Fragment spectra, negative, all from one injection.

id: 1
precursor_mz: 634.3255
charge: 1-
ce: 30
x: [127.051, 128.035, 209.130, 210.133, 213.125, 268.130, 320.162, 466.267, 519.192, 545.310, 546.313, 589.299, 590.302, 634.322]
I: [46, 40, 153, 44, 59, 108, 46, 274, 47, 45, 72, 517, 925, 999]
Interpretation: Composition C34H44N5O7-; not identified further. A better scan would help confirm this. Elutes at 3.6 min.

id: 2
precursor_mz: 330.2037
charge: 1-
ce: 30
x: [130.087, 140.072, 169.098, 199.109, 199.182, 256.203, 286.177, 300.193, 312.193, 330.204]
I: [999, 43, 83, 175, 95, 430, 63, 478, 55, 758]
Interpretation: Tentatively Ser-Leu-Ile, CCC(C)C(NC(=O)C(CC(C)C)NC(=O)C(N)CO)C(=O)O or a related isomer (C15H29N3O5, [M-H]-). Class: Carboxylic acids and derivatives. Confidence 0.51. Elutes at 3.5 min.
Possible structures for C15H29N3O5 [M-H]- (probability): 0.06 Ser-Leu-Leu, CC(C)CC(NC(=O)C(CC(C)C)NC(=O)C(N)CO)C(=O)O; 0.05 Ser-Ile-Leu, CCC(C)C(NC(=O)C(N)CO)C(=O)NC(CC(C)C)C(=O)O; 0.04 Ser-Ile-Ile, CCC(C)C(NC(=O)C(NC(=O)C(N)CO)C(C)CC)C(=O)O; 0.04 Ser-Leu-Ile, CCC(C)C(NC(=O)C(CC(C)C)NC(=O)C(N)CO)C(=O)O; 0.81 not listed
Fragment ions: m/z 330.204 C15H28N3O5- (precursor); m/z 312.193 C15H26N3O4- (H2O lost); m/z 300.193 C14H26N3O4- (CH2O lost); m/z 286.177 C13H24N3O4- (C2H4O lost); m/z 256.203 C13H26N3O2- (C2H2O3 lost); m/z 199.182 C11H23N2O-; m/z 199.109 C9H15N2O3-; m/z 169.098 C8H13N2O2-; m/z 140.072 C7H10NO2-; m/z 130.087 C6H12NO2-

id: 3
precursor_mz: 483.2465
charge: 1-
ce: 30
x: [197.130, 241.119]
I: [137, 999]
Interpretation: Best ion formula, uncertain: C22H35N4O8-. Confidence 0.88. Elutes at 3.5 min.
Fragment ions: m/z 241.119 C11H17N2O4-; m/z 197.130 C10H17N2O2-

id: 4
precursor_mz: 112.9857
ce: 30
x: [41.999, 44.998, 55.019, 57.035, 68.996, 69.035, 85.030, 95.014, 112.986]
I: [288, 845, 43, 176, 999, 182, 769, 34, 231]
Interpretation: [M-H]- of C2HF3O2; best candidate, uncertain: Trifluoroacetic acid, O=C(O)C(F)(F)F. The spectrum may be mixed. Elutes at 3.6 min.

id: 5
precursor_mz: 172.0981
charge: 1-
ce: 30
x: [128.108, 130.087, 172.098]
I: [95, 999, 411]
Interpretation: Tentatively N-acetyl-l-leucine, CC(=O)NC(CC(C)C)C(=O)O or a related isomer (C8H15NO3, [M-H]-). Class: Carboxylic acids and derivatives. Confidence 0.52. Elutes at 3.6 min.
Possible structures for C8H15NO3 [M-H]- (probability): 0.52 N-acetyl-l-leucine, CC(=O)NC(CC(C)C)C(=O)O; 0.19 N-Acetyl-allo-isoleucine, CCC(C)C(NC(C)=O)C(=O)O; 0.29 not listed
Fragment ions: m/z 172.098 C8H14NO3- (precursor); m/z 130.087 C6H12NO2- (C2H2O lost); m/z 128.108 C7H14NO- (CO2 lost)

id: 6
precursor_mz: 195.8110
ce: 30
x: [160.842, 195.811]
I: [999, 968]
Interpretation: Likely inorganic or metal-containing ion. A better scan would help confirm this. Confidence 0.71. Elutes at 3.8 min.

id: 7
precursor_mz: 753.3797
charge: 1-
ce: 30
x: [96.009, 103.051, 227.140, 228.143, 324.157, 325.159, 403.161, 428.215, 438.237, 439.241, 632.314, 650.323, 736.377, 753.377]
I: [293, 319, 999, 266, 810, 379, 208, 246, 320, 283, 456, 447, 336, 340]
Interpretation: C33H53N8O12-; most likely C33H54N8O12 as [M-H]-. No structure assigned. A better scan would help confirm this. Confidence 0.87. Elutes at 3.6 min.
Fragment ions: m/z 753.377 C33H53N8O12- (precursor); m/z 736.377 C33H52N8O11-•; m/z 650.323 C25H46N8O12-•; m/z 632.314 C27H46N5O12-; m/z 439.241 C17H35N4O9-; m/z 324.157 C15H22N3O5-; m/z 227.140 C11H19N2O3-; m/z 103.051 C3H7N2O2-; m/z 96.009 C4H2NO2-

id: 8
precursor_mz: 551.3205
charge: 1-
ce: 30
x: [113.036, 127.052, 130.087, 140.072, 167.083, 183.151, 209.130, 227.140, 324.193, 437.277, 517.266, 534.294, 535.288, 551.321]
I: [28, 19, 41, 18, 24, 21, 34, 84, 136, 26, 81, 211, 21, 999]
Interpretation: Tentatively CCC(C)C(NC(=O)C(N)CC(N)=O)C(=O)N1CCCC1C(=O)N1CCCC1C(=O)NC(CC(C)C)C(=O)O or a related isomer (C26H44N6O7, [M-H]-). Class: Polypeptides. Confidence 0.51. Elutes at 3.7 min.
Possible structures for C26H44N6O7 [M-H]- (probability): 0.10 CCC(C)C(NC(=O)C(N)CC(N)=O)C(=O)N1CCCC1C(=O)N1CCCC1C(=O)NC(CC(C)C)C(=O)O; 0.90 not listed
Fragment ions: m/z 551.321 C26H43N6O7- (precursor); m/z 535.288 C25H39N6O7- (CH4 lost); m/z 534.294 C26H40N5O7- (NH3 lost); m/z 437.277 C22H37N4O5-; m/z 324.193 C16H26N3O4-; m/z 227.140 C11H19N2O3-; m/z 209.130 C11H17N2O2-; m/z 183.151 C10H19N2O-; m/z 167.083 C8H11N2O2-; m/z 140.072 C7H10NO2-; m/z 130.087 C6H12NO2-; m/z 127.052 C5H7N2O2-; m/z 113.036 C4H5N2O2-

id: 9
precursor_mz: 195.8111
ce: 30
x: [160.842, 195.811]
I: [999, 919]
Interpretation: Likely inorganic or metal-containing ion. Confidence 0.65. Elutes at 3.7 min.

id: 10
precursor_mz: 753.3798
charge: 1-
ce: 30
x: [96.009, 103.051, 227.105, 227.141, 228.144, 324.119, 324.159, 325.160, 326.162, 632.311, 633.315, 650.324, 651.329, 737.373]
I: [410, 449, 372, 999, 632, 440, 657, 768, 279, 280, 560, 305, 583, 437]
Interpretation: C33H53N8O12-; most likely C33H54N8O12 as [M-H]-. No structure assigned. A better scan would help confirm this. Confidence 0.87. Elutes at 3.6 min.
Fragment ions: m/z 650.324 C25H46N8O12-•; m/z 324.159 C16H18N7O-; m/z 324.119 C12H16N6O5-•; m/z 227.141 C11H19N2O3-; m/z 227.105 C11H11N6-; m/z 103.051 C3H7N2O2-; m/z 96.009 C4H2NO2-

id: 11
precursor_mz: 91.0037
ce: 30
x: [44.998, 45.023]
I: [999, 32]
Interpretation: Composition C2H3O4-; not identified further. A better scan would help confirm this. Confidence 0.95. Elutes at 3.5 min.
Fragment ions: m/z 44.998 CHO2- (CH2O2 lost)

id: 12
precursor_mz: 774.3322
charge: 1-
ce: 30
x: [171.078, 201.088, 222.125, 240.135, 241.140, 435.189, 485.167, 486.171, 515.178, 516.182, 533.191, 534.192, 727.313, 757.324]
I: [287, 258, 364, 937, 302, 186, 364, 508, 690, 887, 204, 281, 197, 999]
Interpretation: C35H48N7O13-; most likely C35H49N7O13 as [M-H]-. No structure assigned. A better scan would help confirm this. Confidence 0.89. Elutes at 3.6 min.
Fragment ions: m/z 516.182 C19H28N6O11-•; m/z 486.171 C18H26N6O10-•; m/z 435.189 C20H27N4O7-; m/z 240.135 C11H18N3O3-; m/z 222.125 C11H16N3O2-; m/z 201.088 C8H13N2O4-; m/z 171.078 C7H11N2O3-

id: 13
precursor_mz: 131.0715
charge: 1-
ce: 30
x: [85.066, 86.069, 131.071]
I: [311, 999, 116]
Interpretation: Composition C6H11O3-; not identified further. Much of the strong signal is not assigned to this ion. Elutes at 3.7 min.

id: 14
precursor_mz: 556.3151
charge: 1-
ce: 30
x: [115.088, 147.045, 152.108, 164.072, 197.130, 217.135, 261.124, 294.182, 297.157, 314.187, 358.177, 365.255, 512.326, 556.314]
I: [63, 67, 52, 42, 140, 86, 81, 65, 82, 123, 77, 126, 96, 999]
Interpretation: Likely CC(C)C(N)C(=O)NC(C(=O)N1CCCC1C(=O)N1CCCC1C(=O)NC(Cc1ccccc1)C(=O)O)C(C)C or a close isomer (C29H43N5O6, [M-H]-). Confidence 0.71. Elutes at 3.8 min.
Possible structures for C29H43N5O6 [M-H]- (probability): 0.71 CC(C)C(N)C(=O)NC(C(=O)N1CCCC1C(=O)N1CCCC1C(=O)NC(Cc1ccccc1)C(=O)O)C(C)C; 0.29 not listed
Fragment ions: m/z 556.314 C29H42N5O6- (precursor); m/z 365.255 C19H33N4O3-; m/z 358.177 C19H24N3O4-; m/z 314.187 C18H24N3O2-; m/z 297.157 C13H21N4O4-; m/z 294.182 C15H24N3O3-; m/z 261.124 C14H17N2O3-; m/z 217.135 C13H17N2O-; m/z 197.130 C10H17N2O2-; m/z 164.072 C9H10NO2-; m/z 152.108 C9H14NO-; m/z 147.045 C9H7O2-; m/z 115.088 C5H11N2O-

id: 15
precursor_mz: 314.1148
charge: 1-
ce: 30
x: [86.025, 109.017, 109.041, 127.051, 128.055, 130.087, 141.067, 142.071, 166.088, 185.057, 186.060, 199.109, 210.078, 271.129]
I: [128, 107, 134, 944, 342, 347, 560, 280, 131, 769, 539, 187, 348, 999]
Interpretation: Best ion formula, uncertain: C16H16N3O4-. Confidence 0.76. Elutes at 3.7 min.
Fragment ions: m/z 210.078 C10H12NO4-; m/z 185.057 C7H9N2O4-; m/z 166.088 C9H12NO2-; m/z 141.067 C6H9N2O2-; m/z 127.051 C5H7N2O2-; m/z 109.041 C5H5N2O-; m/z 109.017 C5H3NO2-•; m/z 86.025 C3H4NO2-

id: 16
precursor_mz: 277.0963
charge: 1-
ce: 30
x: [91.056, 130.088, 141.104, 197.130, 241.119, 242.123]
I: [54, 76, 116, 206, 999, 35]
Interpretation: C11H18ClN2O4-; most likely C11H18N2O4 as [M+Cl]-. No structure assigned. Confidence 0.89. Elutes at 3.5 min.
Possible structures for C11H18N2O4 [M+Cl]- (probability): 0.06 Pyroglutamylleucine, CC(C)CC(NC(=O)C1CCC(=O)N1)C(=O)O; 0.04 CC(C)CC(N)C(=O)N1C(=O)CCC1C(=O)O (in silico); 0.04 PyroglutamylIsoleucine, CCC(C)C(NC(=O)C1CCC(=O)N1)C(=O)O; 0.03 CC(C)CC1NC(=O)C(CCC(=O)O)NC1=O; 0.03 CCC(C)C(N)C(=O)N1C(=O)CCC1C(=O)O (in silico); 0.80 not listed
Fragment ions: m/z 241.119 C11H17N2O4- (HCl lost); m/z 197.130 C10H17N2O2- (CHClO2 lost); m/z 141.104 C7H13N2O-; m/z 130.088 C6H12NO2-; m/z 91.056 C7H7-

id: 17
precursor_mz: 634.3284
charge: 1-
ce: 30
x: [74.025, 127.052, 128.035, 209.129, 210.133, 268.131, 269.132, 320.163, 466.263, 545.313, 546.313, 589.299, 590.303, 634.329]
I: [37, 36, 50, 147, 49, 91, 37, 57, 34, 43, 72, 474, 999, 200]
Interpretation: Composition C30H45N6O9-; not identified further. What was isolated is the M+1 isotope of that ion. Elutes at 3.6 min.

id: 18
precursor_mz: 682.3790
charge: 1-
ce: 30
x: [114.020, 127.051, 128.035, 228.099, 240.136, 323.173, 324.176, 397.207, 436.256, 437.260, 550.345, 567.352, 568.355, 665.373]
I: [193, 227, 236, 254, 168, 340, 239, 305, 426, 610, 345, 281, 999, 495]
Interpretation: C31H52N7O10-; most likely C31H53N7O10 as [M-H]-. No structure assigned. A better scan would help confirm this. Confidence 0.93. Elutes at 3.6 min.
Fragment ions: m/z 567.352 C27H47N6O7-; m/z 550.345 C24H48N5O9-; m/z 324.176 C24H22N-; m/z 323.173 C15H23N4O4-; m/z 240.136 C11H18N3O3-; m/z 228.099 C9H14N3O4-; m/z 128.035 C5H6NO3-; m/z 127.051 C5H7N2O2-; m/z 114.020 C4H4NO3-

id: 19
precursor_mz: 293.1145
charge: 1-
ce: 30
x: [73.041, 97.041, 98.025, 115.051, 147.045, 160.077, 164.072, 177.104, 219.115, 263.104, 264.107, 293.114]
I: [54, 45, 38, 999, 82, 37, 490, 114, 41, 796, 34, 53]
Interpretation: Likely CC(=O)NC(CO)C(=O)NC(Cc1ccccc1)C(=O)O or a close isomer (C14H18N2O5, [M-H]-). Confidence 0.78. Elutes at 3.6 min.
Possible structures for C14H18N2O5 [M-H]- (probability): 0.78 CC(=O)NC(CO)C(=O)NC(Cc1ccccc1)C(=O)O; 0.22 not listed
Fragment ions: m/z 293.114 C14H17N2O5- (precursor); m/z 263.104 C13H15N2O4- (CH2O lost); m/z 219.115 C12H15N2O2- (C2H2O3 lost); m/z 177.104 C10H13N2O-; m/z 164.072 C9H10NO2-; m/z 147.045 C9H7O2-; m/z 115.051 C4H7N2O2-; m/z 97.041 C4H5N2O-; m/z 73.041 C2H5N2O-

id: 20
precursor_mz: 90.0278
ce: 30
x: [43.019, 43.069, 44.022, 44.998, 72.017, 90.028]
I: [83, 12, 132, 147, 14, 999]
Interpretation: Composition C3H5O3-; not identified further. What was isolated is the M+1 isotope of that ion. Confidence 0.98. Elutes at 3.8 min.

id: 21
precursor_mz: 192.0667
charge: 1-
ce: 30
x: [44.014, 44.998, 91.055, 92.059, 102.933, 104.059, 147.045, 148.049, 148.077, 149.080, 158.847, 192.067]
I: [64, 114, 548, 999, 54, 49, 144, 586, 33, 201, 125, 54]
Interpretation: C10H10NO3-; most likely C10H11NO3 as [M-H]-. No structure assigned. Much of the strong signal is not assigned to this ion. Elutes at 3.8 min.

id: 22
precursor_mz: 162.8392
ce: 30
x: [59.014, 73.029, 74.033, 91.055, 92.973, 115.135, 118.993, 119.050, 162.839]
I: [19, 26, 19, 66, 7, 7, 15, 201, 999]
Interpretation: Not annotated. Elutes at 3.8 min.

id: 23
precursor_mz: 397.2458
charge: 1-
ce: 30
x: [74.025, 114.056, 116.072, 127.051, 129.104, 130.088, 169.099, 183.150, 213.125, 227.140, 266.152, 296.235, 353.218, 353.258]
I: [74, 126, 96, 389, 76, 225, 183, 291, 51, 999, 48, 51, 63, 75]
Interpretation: Tentative formulas, best first: C19H33N4O5- (77% of fragment height). Top candidate: [M-H]- of C19H34N4O5. Under C19H33N4O5-: fragment formulas: 266.152 C13H20N3O3-, 227.140 C11H19N2O3-, 213.125 C10H17N2O3-, 183.150 C10H19N2O-, 169.099 C8H13N2O2-, 130.088 C6H12NO2-, 129.104 C6H13N2O-, 127.051 C5H7N2O2-, 116.072 C5H10NO2-, 114.056 C5H8NO2-, 74.025 C2H4NO2-. Elutes at 3.6 min.

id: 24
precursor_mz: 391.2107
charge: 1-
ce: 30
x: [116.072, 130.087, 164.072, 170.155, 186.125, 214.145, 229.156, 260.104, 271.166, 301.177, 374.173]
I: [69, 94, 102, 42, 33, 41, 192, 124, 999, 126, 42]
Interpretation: Fragments with one fitting formula: 130.087 C6H12NO2-, 116.072 C5H10NO2-. Elutes at 3.6 min.

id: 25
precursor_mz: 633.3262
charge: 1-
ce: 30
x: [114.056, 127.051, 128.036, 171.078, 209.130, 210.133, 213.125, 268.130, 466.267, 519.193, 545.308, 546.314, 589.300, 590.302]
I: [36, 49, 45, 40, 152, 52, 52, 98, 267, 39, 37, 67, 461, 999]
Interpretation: C30H45N6O9-; most likely C30H46N6O9 as [M-H]-. No structure assigned. Elutes at 3.6 min.

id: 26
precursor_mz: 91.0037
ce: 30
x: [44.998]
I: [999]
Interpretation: Composition C2H3O4-; not identified further. A better scan would help confirm this. Confidence 0.96. Elutes at 3.6 min.
Fragment ions: m/z 44.998 CHO2- (CH2O2 lost)

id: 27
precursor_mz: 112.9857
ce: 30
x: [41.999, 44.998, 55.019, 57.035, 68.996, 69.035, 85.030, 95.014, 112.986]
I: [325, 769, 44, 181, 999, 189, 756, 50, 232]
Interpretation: [M-H]- of C2HF3O2; best candidate, uncertain: Trifluoroacetic acid, O=C(O)C(F)(F)F. The spectrum may be mixed. Elutes at 3.8 min.

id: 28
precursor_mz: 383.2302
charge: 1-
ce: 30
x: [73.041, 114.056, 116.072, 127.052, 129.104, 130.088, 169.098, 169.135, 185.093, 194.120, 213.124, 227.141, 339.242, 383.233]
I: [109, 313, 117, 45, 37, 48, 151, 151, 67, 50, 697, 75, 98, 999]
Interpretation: Tentative formulas, best first: C18H31N4O5- (78% of fragment height). Top candidate: [M-H]- of C18H32N4O5. Under C18H31N4O5-: peaks explained: 227.141 C11H19N2O3-, 213.124 C10H17N2O3-, 185.093 C8H13N2O3-, 169.135 C9H17N2O-, 169.098 C8H13N2O2-, 130.088 C6H12NO2-, 129.104 C6H13N2O-, 127.052 C5H7N2O2-, 116.072 C5H10NO2-, 114.056 C5H8NO2-, 73.041 C2H5N2O-. Elutes at 3.5 min.

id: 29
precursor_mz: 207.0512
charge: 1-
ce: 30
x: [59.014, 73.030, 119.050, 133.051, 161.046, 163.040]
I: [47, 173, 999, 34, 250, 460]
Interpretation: Best ion formula, uncertain: C7H11O7-. Much of the strong signal is not assigned to this ion. Elutes at 3.5 min.

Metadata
Species: Lacticaseibacillus casei
Mass spectrometer: Thermo Orbitrap Exploris 120
Study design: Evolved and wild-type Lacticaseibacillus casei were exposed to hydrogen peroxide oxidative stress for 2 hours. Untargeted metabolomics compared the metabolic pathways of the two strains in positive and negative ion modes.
Run details: method: negative ion mode, reversed phase; material: bacterial cells; medium: MRS; treatment: hydrogen peroxide oxidative stress; time: 2 hours; genotype: evolved strain; dose: 1.5 mM
Data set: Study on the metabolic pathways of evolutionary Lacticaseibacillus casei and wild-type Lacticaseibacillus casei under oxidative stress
